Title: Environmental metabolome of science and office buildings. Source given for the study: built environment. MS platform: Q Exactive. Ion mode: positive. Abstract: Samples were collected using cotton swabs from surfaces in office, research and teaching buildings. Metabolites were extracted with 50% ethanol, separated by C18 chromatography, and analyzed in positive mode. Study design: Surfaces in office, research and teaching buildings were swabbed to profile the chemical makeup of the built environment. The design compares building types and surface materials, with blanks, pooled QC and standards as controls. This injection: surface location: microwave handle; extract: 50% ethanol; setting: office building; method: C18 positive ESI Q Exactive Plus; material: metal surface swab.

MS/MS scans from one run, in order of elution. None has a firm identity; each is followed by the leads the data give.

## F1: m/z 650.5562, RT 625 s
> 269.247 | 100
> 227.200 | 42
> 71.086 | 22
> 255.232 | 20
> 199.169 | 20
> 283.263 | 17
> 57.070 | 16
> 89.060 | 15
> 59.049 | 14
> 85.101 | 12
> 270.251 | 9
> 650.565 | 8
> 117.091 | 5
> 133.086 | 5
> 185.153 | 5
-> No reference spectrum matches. Formula candidates: C36H76NO8+ (93% of fragment height). By mass alone: 133.086 C6H13O3+, 117.091 C6H13O2+, 89.060 C4H9O2+, 85.101 C6H13+, 71.086 C5H11+, 59.049 C3H7O+, 57.070 C4H9+.

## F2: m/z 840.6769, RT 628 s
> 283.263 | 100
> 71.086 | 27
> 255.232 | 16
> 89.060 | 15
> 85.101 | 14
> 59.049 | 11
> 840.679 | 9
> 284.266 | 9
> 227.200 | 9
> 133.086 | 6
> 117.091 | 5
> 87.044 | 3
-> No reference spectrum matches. Formula: undetermined. By mass alone: 133.086 C6H13O3+, 117.091 C6H13O2+, 89.060 C4H9O2+, 85.101 C6H13+, 71.086 C5H11+, 59.049 C3H7O+. Possible markers: 89.060 (polyethylene glycol unit).

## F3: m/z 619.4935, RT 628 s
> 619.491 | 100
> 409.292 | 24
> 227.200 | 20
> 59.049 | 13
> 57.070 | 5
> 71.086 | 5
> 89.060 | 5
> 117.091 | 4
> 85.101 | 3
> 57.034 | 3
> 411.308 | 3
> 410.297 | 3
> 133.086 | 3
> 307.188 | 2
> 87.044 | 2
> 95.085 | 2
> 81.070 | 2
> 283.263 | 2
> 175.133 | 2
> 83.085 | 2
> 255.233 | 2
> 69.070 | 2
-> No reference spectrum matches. Formula: undetermined. By mass alone: 133.086 C6H13O3+, 117.091 C6H13O2+, 95.085 C7H11+, 89.060 C4H9O2+, 87.044 C4H7O2+, 85.101 C6H13+, 83.085 C6H11+, 81.070 C6H9+, 71.086 C5H11+, 69.070 C5H9+, 59.049 C3H7O+, 57.070 C4H9+, 57.034 C3H5O+. Possible markers: 89.060 (polyethylene glycol unit).

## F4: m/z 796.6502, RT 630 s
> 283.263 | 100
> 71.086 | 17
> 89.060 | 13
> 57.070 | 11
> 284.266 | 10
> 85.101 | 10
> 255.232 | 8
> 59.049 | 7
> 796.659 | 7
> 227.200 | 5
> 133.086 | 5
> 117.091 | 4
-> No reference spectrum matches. Formula: undetermined. By mass alone: 89.060 C4H9O2+, 85.101 C6H13+, 71.086 C5H11+, 59.049 C3H7O+, 57.070 C4H9+.

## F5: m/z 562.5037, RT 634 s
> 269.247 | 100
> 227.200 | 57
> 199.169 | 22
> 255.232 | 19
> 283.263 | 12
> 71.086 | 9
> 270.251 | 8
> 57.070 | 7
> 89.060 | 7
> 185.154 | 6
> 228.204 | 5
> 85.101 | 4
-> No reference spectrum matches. Formula candidates: C32H68NO6+ (87% of fragment height). Top candidate: [M+NH4]+ of C32H64O6. Assuming C32H68NO6+: assigned ions: 283.263 C18H35O2+, 269.247 C17H33O2+, 255.232 C16H31O2+, 227.200 C14H27O2+, 199.169 C12H23O2+, 185.154 C11H21O2+, 71.086 C5H11+, 57.070 C4H9+.

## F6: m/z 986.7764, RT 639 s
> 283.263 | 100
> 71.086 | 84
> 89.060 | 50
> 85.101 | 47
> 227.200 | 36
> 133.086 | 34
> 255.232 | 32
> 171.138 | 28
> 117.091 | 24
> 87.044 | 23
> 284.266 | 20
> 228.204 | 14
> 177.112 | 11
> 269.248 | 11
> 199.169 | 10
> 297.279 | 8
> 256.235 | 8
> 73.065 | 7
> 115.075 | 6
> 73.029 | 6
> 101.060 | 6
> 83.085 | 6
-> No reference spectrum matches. Formula: undetermined. By mass alone: 171.138 C10H19O2+, 133.086 C6H13O3+, 117.091 C6H13O2+, 115.075 C6H11O2+, 101.060 C5H9O2+, 89.060 C4H9O2+, 87.044 C4H7O2+, 85.101 C6H13+, 83.085 C6H11+, 73.065 C4H9O+, 73.029 C3H5O2+, 71.086 C5H11+. Possible markers: 133.086 (polyethylene glycol unit), 89.060 (polyethylene glycol unit).

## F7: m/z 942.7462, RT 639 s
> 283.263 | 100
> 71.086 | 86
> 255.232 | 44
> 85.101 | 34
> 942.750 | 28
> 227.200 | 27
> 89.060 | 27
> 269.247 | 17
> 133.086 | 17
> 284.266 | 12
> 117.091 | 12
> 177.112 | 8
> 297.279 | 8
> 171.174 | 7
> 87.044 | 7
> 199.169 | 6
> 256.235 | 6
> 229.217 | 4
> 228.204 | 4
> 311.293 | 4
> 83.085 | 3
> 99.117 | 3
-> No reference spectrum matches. Formula: undetermined. By mass alone: 171.174 C11H23O+, 133.086 C6H13O3+, 117.091 C6H13O2+, 89.060 C4H9O2+, 87.044 C4H7O2+, 85.101 C6H13+, 71.086 C5H11+. Possible markers: 133.086 (polyethylene glycol unit), 89.060 (polyethylene glycol unit).

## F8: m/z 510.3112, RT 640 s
> 510.311 | 100 "C33H40N3O2+ precursor"
> 132.081 | 31 "C9H10N+"
> 248.164 | 28 "C15H22NO2+"
> 136.039 | 21 "C7H6NO2+"
> 398.186 | 3 "C25H24N3O2+"
> 133.085 | 2
> 89.060 | 2
> 249.167 | 2
> 57.070 | 1
> 254.248 | 1
> 282.278 | 1
> 71.085 | 1
-> [M+H]+ of C33H39N3O2, probably Cyasorb, CCCCCCCCOc1ccc(-c2nc(-c3ccc(C)cc3C)nc(-c3ccc(C)cc3C)n2)c(O)c1. Class: Phenol ethers. Estimated probability 0.82.
Structure candidates for C33H39N3O2 [M+H]+, most likely first: Cyasorb, CCCCCCCCOc1ccc(-c2nc(-c3ccc(C)cc3C)nc(-c3ccc(C)cc3C)n2)c(O)c1: 0.82; CCCCC(CC)COc1ccc(-c2nc(-c3ccc(C)cc3C)nc(-c3ccc(C)cc3C)n2)c(O)c1: 0.03; other: 0.15

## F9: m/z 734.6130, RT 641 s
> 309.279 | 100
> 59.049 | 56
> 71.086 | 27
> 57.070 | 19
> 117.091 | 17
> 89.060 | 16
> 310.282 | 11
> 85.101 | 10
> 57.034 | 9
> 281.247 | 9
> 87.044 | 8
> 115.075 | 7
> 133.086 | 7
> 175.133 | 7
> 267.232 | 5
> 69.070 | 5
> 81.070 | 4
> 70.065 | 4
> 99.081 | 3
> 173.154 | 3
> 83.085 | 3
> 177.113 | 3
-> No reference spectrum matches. Formula candidates: C41H84NO9+ (95% of fragment height). Assuming C41H84NO9+: fragment formulas: 309.279 C20H37O2+, 281.247 C18H33O2+, 267.232 C17H31O2+, 175.133 C9H19O3+, 117.091 C6H13O2+, 115.075 C6H11O2+, 87.044 C4H7O2+, 85.101 C6H13+, 81.070 C6H9+, 71.086 C5H11+, 69.070 C5H9+, 59.049 C3H7O+, 57.070 C4H9+, 57.034 C3H5O+.

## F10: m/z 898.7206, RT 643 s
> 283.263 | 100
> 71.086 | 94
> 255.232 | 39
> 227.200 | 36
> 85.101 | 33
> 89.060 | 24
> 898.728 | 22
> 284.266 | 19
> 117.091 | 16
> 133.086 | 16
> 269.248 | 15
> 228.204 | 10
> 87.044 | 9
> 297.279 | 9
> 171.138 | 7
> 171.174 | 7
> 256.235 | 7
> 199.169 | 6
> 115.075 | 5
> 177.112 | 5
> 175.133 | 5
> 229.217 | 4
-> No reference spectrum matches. Formula: undetermined. By mass alone: 171.174 C11H23O+, 171.138 C10H19O2+, 133.086 C6H13O3+, 117.091 C6H13O2+, 115.075 C6H11O2+, 89.060 C4H9O2+, 87.044 C4H7O2+, 85.101 C6H13+, 71.086 C5H11+. Possible markers: 133.086 (polyethylene glycol unit), 89.060 (polyethylene glycol unit).

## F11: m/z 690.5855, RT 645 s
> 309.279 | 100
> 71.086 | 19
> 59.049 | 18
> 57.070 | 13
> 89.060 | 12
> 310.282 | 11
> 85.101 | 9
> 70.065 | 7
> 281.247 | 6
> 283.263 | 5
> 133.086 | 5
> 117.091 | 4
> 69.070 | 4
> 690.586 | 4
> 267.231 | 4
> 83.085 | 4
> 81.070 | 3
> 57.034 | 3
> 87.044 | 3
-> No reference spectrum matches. Formula candidates: C39H80NO8+ (94% of fragment height). By mass alone: 89.060 C4H9O2+, 85.101 C6H13+, 71.086 C5H11+, 70.065 C4H8N+, 59.049 C3H7O+, 57.070 C4H9+.

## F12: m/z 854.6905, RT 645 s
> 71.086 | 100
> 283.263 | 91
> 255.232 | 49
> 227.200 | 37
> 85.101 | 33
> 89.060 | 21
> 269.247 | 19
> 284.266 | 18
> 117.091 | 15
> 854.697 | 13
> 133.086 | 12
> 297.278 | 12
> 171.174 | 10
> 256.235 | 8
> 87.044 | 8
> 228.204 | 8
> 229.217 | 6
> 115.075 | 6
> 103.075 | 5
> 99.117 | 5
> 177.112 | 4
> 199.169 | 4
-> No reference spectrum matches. Formula: undetermined. By mass alone: 171.174 C11H23O+, 133.086 C6H13O3+, 117.091 C6H13O2+, 115.075 C6H11O2+, 103.075 C5H11O2+, 89.060 C4H9O2+, 87.044 C4H7O2+, 85.101 C6H13+, 71.086 C5H11+. Possible markers: 89.060 (polyethylene glycol unit).

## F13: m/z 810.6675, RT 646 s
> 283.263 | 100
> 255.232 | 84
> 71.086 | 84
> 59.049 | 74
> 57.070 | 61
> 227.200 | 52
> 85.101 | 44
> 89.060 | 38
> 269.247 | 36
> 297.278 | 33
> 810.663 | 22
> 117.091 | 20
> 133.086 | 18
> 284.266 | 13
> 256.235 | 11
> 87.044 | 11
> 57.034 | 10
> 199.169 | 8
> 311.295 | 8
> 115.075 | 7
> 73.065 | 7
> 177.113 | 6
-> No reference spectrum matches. Formula: undetermined. By mass alone: 133.086 C6H13O3+, 117.091 C6H13O2+, 115.075 C6H11O2+, 89.060 C4H9O2+, 87.044 C4H7O2+, 85.101 C6H13+, 73.065 C4H9O+, 71.086 C5H11+, 59.049 C3H7O+, 57.070 C4H9+, 57.034 C3H5O+. Possible markers: 133.086 (polyethylene glycol unit), 89.060 (polyethylene glycol unit).

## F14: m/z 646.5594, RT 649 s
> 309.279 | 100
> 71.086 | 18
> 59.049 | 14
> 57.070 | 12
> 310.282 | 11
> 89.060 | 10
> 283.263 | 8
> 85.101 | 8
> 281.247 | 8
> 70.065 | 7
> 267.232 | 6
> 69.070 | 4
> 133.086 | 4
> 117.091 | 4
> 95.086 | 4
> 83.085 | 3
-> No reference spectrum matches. Formula candidates: C37H76NO7+ (94% of fragment height). By mass alone: 89.060 C4H9O2+, 85.101 C6H13+, 71.086 C5H11+, 70.065 C4H8N+, 59.049 C3H7O+, 57.070 C4H9+.

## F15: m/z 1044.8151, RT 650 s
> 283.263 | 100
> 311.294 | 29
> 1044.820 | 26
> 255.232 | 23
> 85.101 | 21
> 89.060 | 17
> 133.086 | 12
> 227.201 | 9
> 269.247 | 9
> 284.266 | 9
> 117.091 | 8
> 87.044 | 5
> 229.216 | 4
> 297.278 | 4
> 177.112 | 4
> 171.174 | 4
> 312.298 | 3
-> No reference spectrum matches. Formula: undetermined. By mass alone: 133.086 C6H13O3+, 117.091 C6H13O2+, 89.060 C4H9O2+, 85.101 C6H13+. Possible markers: 89.060 (polyethylene glycol unit).

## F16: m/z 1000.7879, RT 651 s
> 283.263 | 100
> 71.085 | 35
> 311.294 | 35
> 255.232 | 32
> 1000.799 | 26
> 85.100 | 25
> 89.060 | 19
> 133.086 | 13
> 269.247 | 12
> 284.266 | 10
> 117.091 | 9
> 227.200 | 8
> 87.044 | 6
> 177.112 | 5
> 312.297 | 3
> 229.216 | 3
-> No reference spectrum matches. Formula: undetermined. By mass alone: 133.086 C6H13O3+, 117.091 C6H13O2+, 89.060 C4H9O2+, 87.044 C4H7O2+. Possible markers: 89.060 (polyethylene glycol unit).

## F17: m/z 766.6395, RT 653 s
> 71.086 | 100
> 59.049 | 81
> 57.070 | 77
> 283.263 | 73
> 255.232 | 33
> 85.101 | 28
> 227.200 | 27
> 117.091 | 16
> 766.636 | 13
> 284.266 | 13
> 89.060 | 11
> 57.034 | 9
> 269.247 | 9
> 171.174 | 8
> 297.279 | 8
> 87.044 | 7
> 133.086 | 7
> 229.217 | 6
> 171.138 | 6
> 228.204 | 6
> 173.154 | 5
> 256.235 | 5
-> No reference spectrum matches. Formula: undetermined. By mass alone: 173.154 C10H21O2+, 171.174 C11H23O+, 171.138 C10H19O2+, 133.086 C6H13O3+, 117.091 C6H13O2+, 89.060 C4H9O2+, 87.044 C4H7O2+, 85.101 C6H13+, 71.086 C5H11+, 59.049 C3H7O+, 57.070 C4H9+, 57.034 C3H5O+.

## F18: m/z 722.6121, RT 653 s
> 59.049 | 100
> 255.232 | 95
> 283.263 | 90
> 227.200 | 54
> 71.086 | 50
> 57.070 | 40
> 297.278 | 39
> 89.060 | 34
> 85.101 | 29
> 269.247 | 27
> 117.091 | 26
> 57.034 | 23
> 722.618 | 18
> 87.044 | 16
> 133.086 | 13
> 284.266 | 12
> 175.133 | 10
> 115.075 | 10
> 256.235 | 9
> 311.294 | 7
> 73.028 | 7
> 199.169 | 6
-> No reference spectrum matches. Formula: undetermined. By mass alone: 133.086 C6H13O3+, 117.091 C6H13O2+, 115.075 C6H11O2+, 89.060 C4H9O2+, 87.044 C4H7O2+, 85.101 C6H13+, 73.028 C3H5O2+, 71.086 C5H11+, 59.049 C3H7O+, 57.070 C4H9+, 57.034 C3H5O+. Possible markers: 89.060 (polyethylene glycol unit).

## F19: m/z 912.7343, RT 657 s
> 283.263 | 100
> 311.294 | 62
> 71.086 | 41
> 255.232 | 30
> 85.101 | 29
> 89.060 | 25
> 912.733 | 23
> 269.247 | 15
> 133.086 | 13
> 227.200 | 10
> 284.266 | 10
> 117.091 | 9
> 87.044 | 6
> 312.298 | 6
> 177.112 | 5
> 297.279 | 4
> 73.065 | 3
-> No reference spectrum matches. Formula: undetermined. By mass alone: 133.086 C6H13O3+, 117.091 C6H13O2+, 89.060 C4H9O2+, 87.044 C4H7O2+, 85.101 C6H13+, 71.086 C5H11+. Possible markers: 89.060 (polyethylene glycol unit).

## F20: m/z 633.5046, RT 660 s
> 633.507 | 100 "C34H69N2O8+ precursor"
> 255.232 | 71 "C16H31O2+"
> 283.263 | 36 "C18H35O2+"
> 227.200 | 27 "C14H27O2+"
> 59.049 | 19 "C3H7O+"
> 297.279 | 16 "C19H37O2+"
> 71.086 | 14 "C5H11+"
> 57.070 | 12 "C4H9+"
> 89.060 | 11
> 321.239 | 10
> 269.247 | 8 "C17H33O2+"
> 85.101 | 8 "C6H13+"
> 133.086 | 7
> 117.091 | 5 "C6H13O2+"
> 87.044 | 5 "C4H7O2+"
> 377.265 | 4 "C18H37N2O6+"
> 57.034 | 4 "C3H5O+"
> 177.112 | 3
> 95.085 | 3 "C7H11+"
> 73.065 | 2
-> Best ion formula, uncertain: C34H69N2O8+. Estimated probability 0.58.
Structure candidates for C34H68N2O8 [M+H]+, most likely first: rhizochalin, CC(N)C(O)CCCCCCCC(=O)CCCCCCCCCCCCCCC(OC1OC(CO)C(O)C(O)C1O)C(C)N: 0.38; other: 0.62

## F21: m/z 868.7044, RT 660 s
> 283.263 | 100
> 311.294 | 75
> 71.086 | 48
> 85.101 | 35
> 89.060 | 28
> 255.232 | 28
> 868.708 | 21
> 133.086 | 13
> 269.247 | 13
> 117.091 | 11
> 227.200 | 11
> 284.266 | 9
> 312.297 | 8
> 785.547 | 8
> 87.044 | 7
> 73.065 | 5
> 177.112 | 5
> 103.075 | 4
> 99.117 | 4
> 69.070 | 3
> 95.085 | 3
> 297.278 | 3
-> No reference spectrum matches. Formula: undetermined. By mass alone: 133.086 C6H13O3+, 117.091 C6H13O2+, 89.060 C4H9O2+, 87.044 C4H7O2+, 85.101 C6H13+, 71.086 C5H11+. Possible markers: 89.060 (polyethylene glycol unit).

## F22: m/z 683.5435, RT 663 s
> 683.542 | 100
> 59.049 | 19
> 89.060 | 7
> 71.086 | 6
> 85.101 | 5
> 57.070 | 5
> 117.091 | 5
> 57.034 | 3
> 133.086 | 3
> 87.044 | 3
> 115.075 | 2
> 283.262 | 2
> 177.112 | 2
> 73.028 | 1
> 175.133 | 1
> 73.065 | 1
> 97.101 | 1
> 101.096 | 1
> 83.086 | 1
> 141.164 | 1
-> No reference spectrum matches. Formula candidates: C40H75O8+ (100% of fragment height). By mass alone: 133.086 C6H13O3+, 117.091 C6H13O2+, 115.075 C6H11O2+, 89.060 C4H9O2+, 87.044 C4H7O2+, 85.101 C6H13+, 73.065 C4H9O+, 73.028 C3H5O2+, 71.086 C5H11+, 59.049 C3H7O+, 57.070 C4H9+, 57.034 C3H5O+. Possible markers: 133.086 (polyethylene glycol unit), 89.060 (polyethylene glycol unit).
